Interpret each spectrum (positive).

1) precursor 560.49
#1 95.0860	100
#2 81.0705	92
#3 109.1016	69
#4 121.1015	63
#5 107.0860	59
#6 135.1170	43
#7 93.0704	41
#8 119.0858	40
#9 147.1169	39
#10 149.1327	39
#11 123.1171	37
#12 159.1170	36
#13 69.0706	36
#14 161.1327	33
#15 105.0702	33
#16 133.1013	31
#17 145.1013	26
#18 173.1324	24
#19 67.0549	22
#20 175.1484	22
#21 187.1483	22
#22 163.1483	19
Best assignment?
Low-mass fragments fit 173.1324 C13H17+, 163.1483 C12H19+, 161.1327 C12H17+, 159.1170 C12H15+, 149.1327 C11H17+, 147.1169 C11H15+, 145.1013 C11H13+, 123.1171 C9H15+, 119.0858 C9H11+, 109.1016 C8H13+, 107.0860 C8H11+, 105.0702 C8H9+, 95.0860 C7H11+, 93.0704 C7H9+, 81.0705 C6H9+. tR 8.4 min.

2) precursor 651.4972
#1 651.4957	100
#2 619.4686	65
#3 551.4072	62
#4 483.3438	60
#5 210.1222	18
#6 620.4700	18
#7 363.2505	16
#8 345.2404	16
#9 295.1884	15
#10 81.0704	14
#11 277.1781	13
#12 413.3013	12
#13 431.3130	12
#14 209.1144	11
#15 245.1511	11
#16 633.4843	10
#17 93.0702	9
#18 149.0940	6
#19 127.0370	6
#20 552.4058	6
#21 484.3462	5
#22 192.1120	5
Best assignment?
Low-mass fragments fit 93.0702 C7H9+, 81.0704 C6H9+. tR 8.4 min.

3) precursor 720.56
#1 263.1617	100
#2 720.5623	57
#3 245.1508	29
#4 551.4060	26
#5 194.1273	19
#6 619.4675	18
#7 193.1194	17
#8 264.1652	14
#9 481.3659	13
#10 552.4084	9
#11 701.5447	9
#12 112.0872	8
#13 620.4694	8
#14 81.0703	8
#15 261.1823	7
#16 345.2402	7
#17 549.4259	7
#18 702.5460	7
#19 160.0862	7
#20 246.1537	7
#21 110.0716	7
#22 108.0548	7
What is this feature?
Low-mass fragments fit 112.0872 C5H10N3+, 110.0716 C5H8N3+, 81.0703 C6H9+. tR 8.4 min.

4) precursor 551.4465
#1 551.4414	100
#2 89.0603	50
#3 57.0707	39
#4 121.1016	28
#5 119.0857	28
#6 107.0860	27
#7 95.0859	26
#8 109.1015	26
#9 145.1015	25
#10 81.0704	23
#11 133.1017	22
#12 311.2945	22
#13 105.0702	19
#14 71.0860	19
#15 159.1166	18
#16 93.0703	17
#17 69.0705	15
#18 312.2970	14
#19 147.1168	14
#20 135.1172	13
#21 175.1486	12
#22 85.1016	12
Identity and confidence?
Low-mass fragments fit 159.1166 C12H15+, 147.1168 C11H15+, 145.1015 C11H13+, 119.0857 C9H11+, 109.1015 C8H13+, 107.0860 C8H11+, 105.0702 C8H9+, 95.0859 C7H11+, 93.0703 C7H9+, 89.0603 C4H9O2+, 85.1016 C6H13+, 81.0704 C6H9+, 71.0860 C5H11+, 69.0705 C5H9+. tR 8.4 min.

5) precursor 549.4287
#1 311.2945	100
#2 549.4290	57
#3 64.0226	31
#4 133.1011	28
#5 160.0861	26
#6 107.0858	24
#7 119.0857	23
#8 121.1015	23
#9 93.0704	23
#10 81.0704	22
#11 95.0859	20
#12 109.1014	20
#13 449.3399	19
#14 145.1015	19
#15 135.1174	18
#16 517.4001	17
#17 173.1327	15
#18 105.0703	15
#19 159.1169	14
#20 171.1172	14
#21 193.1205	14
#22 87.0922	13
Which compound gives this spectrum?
Low-mass fragments fit 173.1327 C13H17+, 171.1172 C13H15+, 159.1169 C12H15+, 145.1015 C11H13+, 119.0857 C9H11+, 109.1014 C8H13+, 107.0858 C8H11+, 105.0703 C8H9+, 95.0859 C7H11+, 93.0704 C7H9+, 87.0922 C4H11N2+, 81.0704 C6H9+. tR 8.5 min.

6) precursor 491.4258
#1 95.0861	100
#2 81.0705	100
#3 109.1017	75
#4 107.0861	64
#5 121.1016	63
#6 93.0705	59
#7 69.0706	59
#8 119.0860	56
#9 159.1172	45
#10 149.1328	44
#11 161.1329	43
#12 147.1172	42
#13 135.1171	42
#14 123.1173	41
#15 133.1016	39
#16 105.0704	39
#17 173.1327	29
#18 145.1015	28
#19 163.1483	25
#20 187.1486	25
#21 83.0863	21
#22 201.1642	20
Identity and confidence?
Low-mass fragments fit 173.1327 C13H17+, 163.1483 C12H19+, 161.1329 C12H17+, 159.1172 C12H15+, 149.1328 C11H17+, 147.1172 C11H15+, 145.1015 C11H13+, 123.1173 C9H15+, 119.0860 C9H11+, 109.1017 C8H13+, 107.0861 C8H11+, 105.0704 C8H9+, 95.0861 C7H11+, 93.0705 C7H9+. tR 8.5 min.

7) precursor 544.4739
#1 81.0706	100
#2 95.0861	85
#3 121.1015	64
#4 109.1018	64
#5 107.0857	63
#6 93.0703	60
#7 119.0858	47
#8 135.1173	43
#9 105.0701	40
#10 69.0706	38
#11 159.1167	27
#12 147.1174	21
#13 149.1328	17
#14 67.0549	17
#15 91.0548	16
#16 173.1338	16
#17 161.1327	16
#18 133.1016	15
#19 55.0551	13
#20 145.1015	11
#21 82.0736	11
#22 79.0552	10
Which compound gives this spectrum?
Low-mass fragments fit 161.1327 C12H17+, 159.1167 C12H15+, 149.1328 C11H17+, 147.1174 C11H15+, 145.1015 C11H13+, 119.0858 C9H11+, 109.1018 C8H13+, 107.0857 C8H11+, 105.0701 C8H9+, 95.0861 C7H11+, 93.0703 C7H9+, 91.0548 C7H7+. tR 8.5 min.

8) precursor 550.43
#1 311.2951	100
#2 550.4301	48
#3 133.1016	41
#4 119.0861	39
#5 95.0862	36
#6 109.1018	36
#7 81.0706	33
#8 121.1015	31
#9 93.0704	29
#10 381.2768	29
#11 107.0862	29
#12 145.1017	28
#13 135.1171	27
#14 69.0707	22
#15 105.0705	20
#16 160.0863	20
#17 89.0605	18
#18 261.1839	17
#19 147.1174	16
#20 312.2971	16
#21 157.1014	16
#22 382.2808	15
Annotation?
Low-mass fragments fit 157.1014 C12H13+, 147.1174 C11H15+, 145.1017 C11H13+, 119.0861 C9H11+, 109.1018 C8H13+, 107.0862 C8H11+, 105.0705 C8H9+, 95.0862 C7H11+, 93.0704 C7H9+. tR 8.5 min.

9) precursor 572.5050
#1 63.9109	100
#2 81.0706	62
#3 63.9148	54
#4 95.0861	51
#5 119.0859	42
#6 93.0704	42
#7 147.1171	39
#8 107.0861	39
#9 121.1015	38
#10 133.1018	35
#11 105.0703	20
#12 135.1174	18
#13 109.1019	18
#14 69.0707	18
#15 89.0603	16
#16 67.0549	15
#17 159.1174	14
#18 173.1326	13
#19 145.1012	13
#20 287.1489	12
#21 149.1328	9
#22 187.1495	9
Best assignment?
Low-mass fragments fit 173.1326 C13H17+, 159.1174 C12H15+, 149.1328 C11H17+, 147.1171 C11H15+, 145.1012 C11H13+, 119.0859 C9H11+, 107.0861 C8H11+, 105.0703 C8H9+, 95.0861 C7H11+, 93.0704 C7H9+, 89.0603 C4H9O2+, 67.0549 C5H7+. tR 8.5 min.

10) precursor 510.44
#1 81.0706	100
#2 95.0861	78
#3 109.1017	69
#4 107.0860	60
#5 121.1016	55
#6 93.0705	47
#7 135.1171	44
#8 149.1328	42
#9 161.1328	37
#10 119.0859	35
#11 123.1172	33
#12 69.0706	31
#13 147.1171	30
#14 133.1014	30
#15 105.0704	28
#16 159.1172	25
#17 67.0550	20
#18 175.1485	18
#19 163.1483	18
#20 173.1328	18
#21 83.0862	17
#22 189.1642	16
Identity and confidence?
Low-mass fragments fit 173.1328 C13H17+, 163.1483 C12H19+, 161.1328 C12H17+, 159.1172 C12H15+, 149.1328 C11H17+, 147.1171 C11H15+, 123.1172 C9H15+, 119.0859 C9H11+, 109.1017 C8H13+, 107.0860 C8H11+, 105.0704 C8H9+, 95.0861 C7H11+, 93.0705 C7H9+. tR 8.5 min.

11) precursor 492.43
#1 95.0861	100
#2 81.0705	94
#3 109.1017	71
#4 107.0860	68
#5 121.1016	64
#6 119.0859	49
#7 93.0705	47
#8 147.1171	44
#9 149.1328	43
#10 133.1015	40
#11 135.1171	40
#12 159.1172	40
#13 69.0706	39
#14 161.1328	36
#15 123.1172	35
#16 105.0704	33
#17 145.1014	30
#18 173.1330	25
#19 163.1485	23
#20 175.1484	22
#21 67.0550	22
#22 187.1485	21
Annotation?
Low-mass fragments fit 173.1330 C13H17+, 163.1485 C12H19+, 161.1328 C12H17+, 159.1172 C12H15+, 149.1328 C11H17+, 147.1171 C11H15+, 145.1014 C11H13+, 123.1172 C9H15+, 119.0859 C9H11+, 109.1017 C8H13+, 107.0860 C8H11+, 105.0704 C8H9+, 95.0861 C7H11+, 93.0705 C7H9+. tR 8.5 min.

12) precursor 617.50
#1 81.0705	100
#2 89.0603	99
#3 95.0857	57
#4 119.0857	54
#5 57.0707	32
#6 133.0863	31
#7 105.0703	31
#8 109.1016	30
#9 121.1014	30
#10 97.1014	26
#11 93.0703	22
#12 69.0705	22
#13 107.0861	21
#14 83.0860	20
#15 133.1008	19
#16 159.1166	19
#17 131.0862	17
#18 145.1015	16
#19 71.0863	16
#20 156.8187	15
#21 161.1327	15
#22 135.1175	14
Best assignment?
Low-mass fragments fit 161.1327 C12H17+, 159.1166 C12H15+, 145.1015 C11H13+, 131.0862 C10H11+, 119.0857 C9H11+, 109.1016 C8H13+, 107.0861 C8H11+, 105.0703 C8H9+, 97.1014 C7H13+, 95.0857 C7H11+, 93.0703 C7H9+, 89.0603 C4H9O2+, 83.0860 C6H11+, 81.0705 C6H9+, 69.0705 C5H9+. tR 8.5 min.

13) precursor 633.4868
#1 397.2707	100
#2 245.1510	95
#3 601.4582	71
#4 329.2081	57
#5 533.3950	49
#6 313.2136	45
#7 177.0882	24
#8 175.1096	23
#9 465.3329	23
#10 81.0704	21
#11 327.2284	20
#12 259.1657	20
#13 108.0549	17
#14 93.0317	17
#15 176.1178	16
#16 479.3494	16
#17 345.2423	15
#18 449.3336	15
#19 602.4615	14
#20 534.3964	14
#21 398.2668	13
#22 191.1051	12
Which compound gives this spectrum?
Low-mass fragments fit 81.0704 C6H9+. tR 8.5 min.

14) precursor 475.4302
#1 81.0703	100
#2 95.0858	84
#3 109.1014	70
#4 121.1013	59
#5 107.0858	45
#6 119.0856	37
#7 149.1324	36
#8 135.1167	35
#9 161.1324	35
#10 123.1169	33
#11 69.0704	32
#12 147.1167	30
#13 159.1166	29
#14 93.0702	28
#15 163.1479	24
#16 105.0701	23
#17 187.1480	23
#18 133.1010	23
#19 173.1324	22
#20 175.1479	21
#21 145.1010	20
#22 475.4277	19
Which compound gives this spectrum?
Low-mass fragments fit 173.1324 C13H17+, 163.1479 C12H19+, 161.1324 C12H17+, 159.1166 C12H15+, 149.1324 C11H17+, 147.1167 C11H15+, 145.1010 C11H13+, 123.1169 C9H15+, 119.0856 C9H11+, 109.1014 C8H13+, 107.0858 C8H11+, 105.0701 C8H9+, 95.0858 C7H11+, 93.0702 C7H9+, 81.0703 C6H9+, 69.0704 C5H9+. tR 8.5 min.

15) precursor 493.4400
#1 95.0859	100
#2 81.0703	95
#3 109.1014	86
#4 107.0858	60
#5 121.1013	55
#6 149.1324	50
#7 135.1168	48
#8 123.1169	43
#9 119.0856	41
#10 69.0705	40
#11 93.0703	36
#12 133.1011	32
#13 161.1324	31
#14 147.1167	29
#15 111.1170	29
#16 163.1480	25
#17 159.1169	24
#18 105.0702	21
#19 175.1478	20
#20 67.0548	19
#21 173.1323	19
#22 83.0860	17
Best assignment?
Low-mass fragments fit 173.1323 C13H17+, 163.1480 C12H19+, 161.1324 C12H17+, 159.1169 C12H15+, 149.1324 C11H17+, 147.1167 C11H15+, 123.1169 C9H15+, 119.0856 C9H11+, 111.1170 C8H15+, 109.1014 C8H13+, 107.0858 C8H11+, 105.0702 C8H9+, 95.0859 C7H11+, 93.0703 C7H9+, 83.0860 C6H11+, 81.0703 C6H9+, 69.0705 C5H9+, 67.0548 C5H7+. tR 8.5 min.

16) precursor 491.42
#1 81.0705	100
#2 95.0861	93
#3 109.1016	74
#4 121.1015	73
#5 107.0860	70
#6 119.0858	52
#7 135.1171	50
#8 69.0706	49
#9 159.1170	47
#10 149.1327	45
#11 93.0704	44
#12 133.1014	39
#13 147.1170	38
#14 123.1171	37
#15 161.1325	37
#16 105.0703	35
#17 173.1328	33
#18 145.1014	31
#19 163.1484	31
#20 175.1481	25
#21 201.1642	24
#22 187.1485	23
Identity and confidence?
Low-mass fragments fit 173.1328 C13H17+, 163.1484 C12H19+, 161.1325 C12H17+, 159.1170 C12H15+, 149.1327 C11H17+, 147.1170 C11H15+, 145.1014 C11H13+, 123.1171 C9H15+, 119.0858 C9H11+, 109.1016 C8H13+, 107.0860 C8H11+, 105.0703 C8H9+, 95.0861 C7H11+, 93.0704 C7H9+, 81.0705 C6H9+. tR 8.5 min.

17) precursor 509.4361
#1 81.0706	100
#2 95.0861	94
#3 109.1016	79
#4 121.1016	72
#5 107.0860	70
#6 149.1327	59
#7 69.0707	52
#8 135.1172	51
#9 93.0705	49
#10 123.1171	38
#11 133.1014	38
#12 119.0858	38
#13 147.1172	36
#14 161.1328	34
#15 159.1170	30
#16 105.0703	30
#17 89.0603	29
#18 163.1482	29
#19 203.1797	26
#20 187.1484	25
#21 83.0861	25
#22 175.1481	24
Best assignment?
Low-mass fragments fit 163.1482 C12H19+, 161.1328 C12H17+, 159.1170 C12H15+, 149.1327 C11H17+, 147.1172 C11H15+, 123.1171 C9H15+, 119.0858 C9H11+, 109.1016 C8H13+, 107.0860 C8H11+, 105.0703 C8H9+, 95.0861 C7H11+, 93.0705 C7H9+, 89.0603 C4H9O2+, 83.0861 C6H11+. tR 8.5 min.

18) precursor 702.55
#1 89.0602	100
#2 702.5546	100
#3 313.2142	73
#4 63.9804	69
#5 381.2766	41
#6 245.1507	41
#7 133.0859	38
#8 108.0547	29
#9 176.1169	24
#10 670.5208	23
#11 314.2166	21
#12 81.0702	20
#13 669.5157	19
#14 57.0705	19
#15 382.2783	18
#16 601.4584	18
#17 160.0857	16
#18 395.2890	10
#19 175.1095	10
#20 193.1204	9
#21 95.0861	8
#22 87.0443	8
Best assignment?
Low-mass fragments fit 95.0861 C7H11+, 89.0602 C4H9O2+, 87.0443 C4H7O2+, 81.0702 C6H9+. tR 8.7 min.

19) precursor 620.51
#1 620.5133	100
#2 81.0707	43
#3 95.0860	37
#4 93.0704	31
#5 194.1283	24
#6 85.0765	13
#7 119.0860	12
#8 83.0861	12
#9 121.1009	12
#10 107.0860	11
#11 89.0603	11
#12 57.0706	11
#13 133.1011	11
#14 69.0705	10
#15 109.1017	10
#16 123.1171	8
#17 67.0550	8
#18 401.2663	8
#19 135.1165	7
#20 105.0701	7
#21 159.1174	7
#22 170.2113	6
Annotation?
Low-mass fragments fit 159.1174 C12H15+, 123.1171 C9H15+, 119.0860 C9H11+, 109.1017 C8H13+, 107.0860 C8H11+, 105.0701 C8H9+, 95.0860 C7H11+, 93.0704 C7H9+, 89.0603 C4H9O2+, 85.0765 C4H9N2+, 83.0861 C6H11+, 69.0705 C5H9+. tR 8.7 min.

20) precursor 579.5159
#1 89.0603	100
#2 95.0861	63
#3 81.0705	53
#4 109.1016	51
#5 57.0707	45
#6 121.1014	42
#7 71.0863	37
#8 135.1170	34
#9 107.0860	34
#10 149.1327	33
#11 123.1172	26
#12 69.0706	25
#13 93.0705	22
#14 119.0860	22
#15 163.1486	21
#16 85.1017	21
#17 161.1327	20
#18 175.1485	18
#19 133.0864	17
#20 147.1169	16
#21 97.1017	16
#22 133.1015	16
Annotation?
Low-mass fragments fit 163.1486 C12H19+, 161.1327 C12H17+, 149.1327 C11H17+, 147.1169 C11H15+, 123.1172 C9H15+, 119.0860 C9H11+, 109.1016 C8H13+, 107.0860 C8H11+, 97.1017 C7H13+, 95.0861 C7H11+, 93.0705 C7H9+, 89.0603 C4H9O2+, 85.1017 C6H13+, 81.0705 C6H9+. tR 8.7 min.

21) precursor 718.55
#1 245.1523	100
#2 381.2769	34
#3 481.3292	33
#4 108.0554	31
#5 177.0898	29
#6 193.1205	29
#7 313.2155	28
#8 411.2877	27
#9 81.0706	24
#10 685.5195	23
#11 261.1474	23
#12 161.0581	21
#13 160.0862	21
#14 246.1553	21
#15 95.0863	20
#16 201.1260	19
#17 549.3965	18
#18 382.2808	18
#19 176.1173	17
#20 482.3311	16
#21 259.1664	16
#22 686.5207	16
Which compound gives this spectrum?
Low-mass fragments fit 108.0554 C5H6N3+. tR 8.7 min.

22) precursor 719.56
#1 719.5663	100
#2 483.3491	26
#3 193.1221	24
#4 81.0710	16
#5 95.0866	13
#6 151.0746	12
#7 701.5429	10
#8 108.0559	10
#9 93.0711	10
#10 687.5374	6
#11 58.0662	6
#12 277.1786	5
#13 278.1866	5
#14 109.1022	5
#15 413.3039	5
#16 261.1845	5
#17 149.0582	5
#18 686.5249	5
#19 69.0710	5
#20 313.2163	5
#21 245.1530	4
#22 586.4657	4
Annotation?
Low-mass fragments fit 108.0559 C5H6N3+. tR 8.7 min.

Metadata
Organism: Euphorbiaceae
Mass spectrometer: Q-Exactive Plus
Preparation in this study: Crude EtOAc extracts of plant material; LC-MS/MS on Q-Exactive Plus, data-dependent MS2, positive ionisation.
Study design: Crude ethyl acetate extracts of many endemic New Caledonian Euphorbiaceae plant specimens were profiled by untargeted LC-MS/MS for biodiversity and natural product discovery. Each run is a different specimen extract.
Method: Q-Exactive Plus, ddMS2, positive mode
Extract: ethyl acetate
Setting: New Caledonia
Material: plant crude extract
Data set: New Caledonian Euphorbiaceae part2
